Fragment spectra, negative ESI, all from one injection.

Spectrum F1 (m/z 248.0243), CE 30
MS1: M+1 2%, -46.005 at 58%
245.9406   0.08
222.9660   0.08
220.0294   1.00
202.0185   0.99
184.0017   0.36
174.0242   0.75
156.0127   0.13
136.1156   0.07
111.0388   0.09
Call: Losses from the precursor: CO to 220.0294, CH2O2 to 202.0185, C2H2O3 to 174.0242. Formula candidates: C8H10NO6S- 0.69. Assuming C8H10NO6S-: assigned ions: 220.0294 C7H10NO5S-, 202.0185 C7H8NO4S-, 174.0242 C6H8NO3S-, 156.0127 C6H6NO2S-. Eluted at 2.3 min.

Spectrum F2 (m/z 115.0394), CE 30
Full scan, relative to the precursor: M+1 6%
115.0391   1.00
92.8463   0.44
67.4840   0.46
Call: Ion formula probably C5H7O3-. A better scan would help confirm this. Eluted at 2.3 min.

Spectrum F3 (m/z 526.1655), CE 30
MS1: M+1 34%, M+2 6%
526.1647   0.18 [C26H28N3O7S- (precursor)]
466.3284   0.14
289.1200   0.15
286.1579   0.07
255.1135   0.14 [C15H15N2O2-]
245.1269   0.10 [C14H17N2O2-]
241.2169   0.05
236.0383   0.60 [C11H10NO3S-]
211.8809   0.09
208.0427   0.07 [C10H10NO2S-]
192.0484   1.00 [C10H10NOS-]
180.0473   0.04 [C9H10NOS-]
168.1140   0.06 [C8H14N3O-]
158.0597   0.24 [C10H8NO-]
145.0217   0.04
127.0866   0.22 [C6H11N2O-]
117.9959   0.09 [C3H4NO2S-]
74.0069   0.95 [C2H4NS-]
56.0450   0.04
51.9713   0.04
Call: Ion C26H28N3O7S-, likely [M-H]- of C26H29N3O7S; structure open. Eluted at 2.3 min.

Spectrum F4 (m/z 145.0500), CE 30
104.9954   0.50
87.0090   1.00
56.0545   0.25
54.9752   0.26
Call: Ion formula C6H9O4-; adduct and structure open. Some main peaks are unassigned, so the spectrum may be mixed. Eluted at 2.3 min.

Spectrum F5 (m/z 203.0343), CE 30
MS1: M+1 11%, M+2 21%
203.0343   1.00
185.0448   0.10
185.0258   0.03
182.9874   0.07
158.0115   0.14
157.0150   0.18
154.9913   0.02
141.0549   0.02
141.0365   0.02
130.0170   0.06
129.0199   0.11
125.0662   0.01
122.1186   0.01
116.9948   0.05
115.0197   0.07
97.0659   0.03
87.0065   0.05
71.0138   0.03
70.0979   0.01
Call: Losses from the precursor: CH3NO to 158.0115. Eluted at 2.4 min.

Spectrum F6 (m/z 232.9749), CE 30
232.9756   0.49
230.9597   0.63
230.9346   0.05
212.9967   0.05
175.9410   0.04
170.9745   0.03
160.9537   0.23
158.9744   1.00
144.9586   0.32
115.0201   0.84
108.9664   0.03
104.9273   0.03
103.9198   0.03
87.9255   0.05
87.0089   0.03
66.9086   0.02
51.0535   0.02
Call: Likely inorganic or metal-containing ion. Eluted at 2.5 min.

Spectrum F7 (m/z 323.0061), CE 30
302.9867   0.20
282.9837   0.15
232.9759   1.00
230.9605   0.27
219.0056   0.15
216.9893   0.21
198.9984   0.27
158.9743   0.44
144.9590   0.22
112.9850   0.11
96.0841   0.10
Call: Likely inorganic or metal-containing ion. Eluted at 2.5 min.

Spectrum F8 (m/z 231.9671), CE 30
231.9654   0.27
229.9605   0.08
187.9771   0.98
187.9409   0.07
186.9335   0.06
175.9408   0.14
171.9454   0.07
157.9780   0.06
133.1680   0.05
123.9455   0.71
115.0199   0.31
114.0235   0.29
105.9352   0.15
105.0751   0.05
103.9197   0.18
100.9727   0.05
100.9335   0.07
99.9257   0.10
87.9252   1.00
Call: Likely inorganic or metal-containing ion. Eluted at 2.5 min.

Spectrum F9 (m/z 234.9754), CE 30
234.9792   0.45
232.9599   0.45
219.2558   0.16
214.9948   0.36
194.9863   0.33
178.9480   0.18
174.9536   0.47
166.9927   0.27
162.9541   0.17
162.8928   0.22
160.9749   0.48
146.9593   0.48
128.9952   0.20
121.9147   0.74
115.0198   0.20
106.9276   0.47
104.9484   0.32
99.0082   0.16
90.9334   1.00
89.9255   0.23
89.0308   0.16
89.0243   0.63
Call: Likely inorganic or metal-containing ion. Eluted at 2.5 min.

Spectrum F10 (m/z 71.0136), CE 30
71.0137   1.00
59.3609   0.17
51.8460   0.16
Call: Ion formula C3H3O2-; adduct and structure open. Another ion of the same compound would help confirm this. Eluted at 2.5 min.

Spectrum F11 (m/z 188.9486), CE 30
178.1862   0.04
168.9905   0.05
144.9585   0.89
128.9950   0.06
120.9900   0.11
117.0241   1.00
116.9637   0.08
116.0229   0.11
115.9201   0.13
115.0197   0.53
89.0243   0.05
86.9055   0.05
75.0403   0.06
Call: Reads as iron adduct ion (FeC4H5O5-). Eluted at 2.5 min.

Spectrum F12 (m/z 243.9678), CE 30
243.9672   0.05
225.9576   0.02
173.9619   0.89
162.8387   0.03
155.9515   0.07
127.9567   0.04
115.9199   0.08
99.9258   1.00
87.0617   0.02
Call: Likely inorganic or metal-containing ion. Eluted at 2.6 min.

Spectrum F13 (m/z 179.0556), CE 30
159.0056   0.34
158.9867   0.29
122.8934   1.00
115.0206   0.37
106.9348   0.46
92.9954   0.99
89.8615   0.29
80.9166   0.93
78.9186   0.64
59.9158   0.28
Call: Ion formula C6H11O6-; adduct and structure open. Another ion of the same compound would help confirm this. Eluted at 2.6 min.

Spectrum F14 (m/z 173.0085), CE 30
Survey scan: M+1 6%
152.9962   0.02
129.0185   0.13 [C5H5O4- (loss of CO2)]
111.0079   0.09 [C5H3O3- (loss of CH2O3)]
85.0294   1.00 [C4H5O2- (loss of C2O4)]
Call: [M-H]- of C6H6O6, probably Aconitic acid, O=C(O)C=C(CC(=O)O)C(=O)O. Class: Carboxylic acids and derivatives. Eluted at 2.7 min.
Possible structures for C6H6O6 [M-H]- (probability): 88% Aconitic acid, O=C(O)C=C(CC(=O)O)C(=O)O | 12% not listed

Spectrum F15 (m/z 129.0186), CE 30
126.1470   0.04
98.4172   0.05
85.6479   0.05
85.0293   1.00 [C4H5O2- (loss of CO2)]
58.9934   0.06
58.6442   0.05
Call: Ion C5H5O4-, likely [M-H]- of C5H6O4; structure open. Eluted at 2.7 min.
Possible structures for C5H6O4 [M-H]- (probability): 30% Itaconic acid, C=C(CC(=O)O)C(=O)O | 70% not listed

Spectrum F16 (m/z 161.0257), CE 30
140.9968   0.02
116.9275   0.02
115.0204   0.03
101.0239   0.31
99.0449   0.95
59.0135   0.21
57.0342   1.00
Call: Unknown. The spectrum may be mixed. Eluted at 2.7 min.

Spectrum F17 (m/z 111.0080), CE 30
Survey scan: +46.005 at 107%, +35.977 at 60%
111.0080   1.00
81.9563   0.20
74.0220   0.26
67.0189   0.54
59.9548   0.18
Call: Ion C5H3O3-, likely [M-H]- of C5H4O3; structure open. Eluted at 2.7 min.

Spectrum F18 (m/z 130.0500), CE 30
130.0508   0.04 [C5H8NO3- (precursor)]
88.0403   1.00 [C3H6NO2- (loss of C2H2O)]
Call: Ion formula C5H8NO3-; adduct and structure open. A better scan would help confirm this. Eluted at 2.7 min.

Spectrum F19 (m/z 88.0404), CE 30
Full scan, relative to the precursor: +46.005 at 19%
88.0404   1.00 [C3H6NO2- (precursor)]
72.4545   0.09
71.0137   0.46 [C3H3O2- (loss of NH3)]
53.8577   0.06
Call: Ion C3H6NO2-, likely [M-H]- of C3H7NO2; structure open. A better scan would help confirm this. Eluted at 2.8 min.
Possible structures for C3H7NO2 [M-H]- (probability): 29% Lactamide, CC(O)C(N)=O | 10% Alanine, CC(N)C(=O)O | 4% 2-amino-3-methyloxiran-2-ol, CC1OC1(N)O | 57% not listed

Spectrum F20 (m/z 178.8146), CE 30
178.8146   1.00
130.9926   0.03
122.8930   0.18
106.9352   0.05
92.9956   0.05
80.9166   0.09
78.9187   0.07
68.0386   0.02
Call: Likely inorganic or metal-containing ion. Eluted at 2.8 min.

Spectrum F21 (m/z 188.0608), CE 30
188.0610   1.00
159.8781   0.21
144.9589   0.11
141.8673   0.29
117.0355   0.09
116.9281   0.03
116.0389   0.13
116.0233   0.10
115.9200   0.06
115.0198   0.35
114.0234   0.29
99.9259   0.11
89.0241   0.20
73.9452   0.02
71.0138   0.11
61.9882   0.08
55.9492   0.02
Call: No annotation. The spectrum may be mixed. Eluted at 2.8 min.

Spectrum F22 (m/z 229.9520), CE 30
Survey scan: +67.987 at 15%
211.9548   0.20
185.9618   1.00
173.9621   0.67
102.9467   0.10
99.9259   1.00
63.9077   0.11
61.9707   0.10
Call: Likely inorganic or metal-containing ion. Eluted at 2.8 min.

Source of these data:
Acquired on: Thermo Q Exactive HF hybrid Orbitrap
Run details: run type: pooled QC; chromatography: HILIC; XBridge BEH Amide (100 x 2.1mm,2.5um); material: HEK cells
Data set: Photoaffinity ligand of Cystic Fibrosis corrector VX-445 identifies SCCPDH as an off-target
